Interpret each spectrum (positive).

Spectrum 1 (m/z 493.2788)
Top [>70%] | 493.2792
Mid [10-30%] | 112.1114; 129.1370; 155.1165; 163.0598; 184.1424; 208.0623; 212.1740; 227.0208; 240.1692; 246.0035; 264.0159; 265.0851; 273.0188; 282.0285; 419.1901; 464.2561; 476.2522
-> Tentative composition C28H37N4O4+. This spectrum alone may not be enough to confirm it. (p = 0.61). RT = 90 s.
Chance of each structure for C28H36N4O4 [M+H]+: O=C1C2c3cc(ccc3OC2c2ccc(O)cc2)C2CC(O)=NCCCN1CCCCNCCCN2 (22%); O=C1CC2NCCCNCCCCN(CCCN1)C(=O)C=Cc1ccc(O)c(c1)Oc1ccc2cc1 (5%); O=C1CC2NCCCNCCCCN(CCCN1)C(=O)C1c3c(cccc32)OC1c1ccc(O)cc1 (3%); not listed (70%)
Peak formulas, by exact mass: m/z 493.2792 C28H37N4O4+ (precursor); m/z 476.2522 C28H34N3O4+ (NH3 lost); m/z 464.2561 C27H34N3O4+ (CH3N lost); m/z 265.0851 C17H13O3+; m/z 240.1692 C12H22N3O2+; m/z 212.1740 C11H22N3O+; m/z 184.1424 C9H18N3O+; m/z 163.0598 C7H7N4O+; m/z 155.1165 C8H15N2O+; m/z 129.1370 C7H17N2+; m/z 112.1114 C7H14N+

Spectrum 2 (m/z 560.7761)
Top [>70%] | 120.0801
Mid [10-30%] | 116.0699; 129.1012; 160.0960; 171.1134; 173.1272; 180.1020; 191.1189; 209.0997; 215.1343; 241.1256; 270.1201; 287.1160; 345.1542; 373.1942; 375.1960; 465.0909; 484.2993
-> Small ions: 120.0801 C8H10N+, 116.0699 C5H10NO2+. No confident formula. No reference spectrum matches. RT = 216 s

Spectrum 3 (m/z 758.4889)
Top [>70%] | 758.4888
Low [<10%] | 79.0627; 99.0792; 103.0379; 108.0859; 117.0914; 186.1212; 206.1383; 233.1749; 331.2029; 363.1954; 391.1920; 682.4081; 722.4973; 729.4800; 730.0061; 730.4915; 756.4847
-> Neutral losses: CO to 730.4915. Small ions: 117.0914 C6H13O2+, 103.0379 C4H7O3+. No confident formula. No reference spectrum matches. RT = 494 s

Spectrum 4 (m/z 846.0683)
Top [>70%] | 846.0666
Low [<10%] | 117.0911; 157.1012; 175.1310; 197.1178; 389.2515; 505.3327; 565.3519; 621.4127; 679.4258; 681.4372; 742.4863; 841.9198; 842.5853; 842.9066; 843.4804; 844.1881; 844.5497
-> Small ions: 157.1012 C12H13+. No confident formula. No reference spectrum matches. RT = 547 s

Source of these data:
Source: Mus musculus
Instrument: maXis
Sample metadata: method: C18 reverse phase, positive ESI LC-MS/MS; treatment stage: Post-treatment; time: day after treatment: d12; treatment: drinking water only (control); material: feces
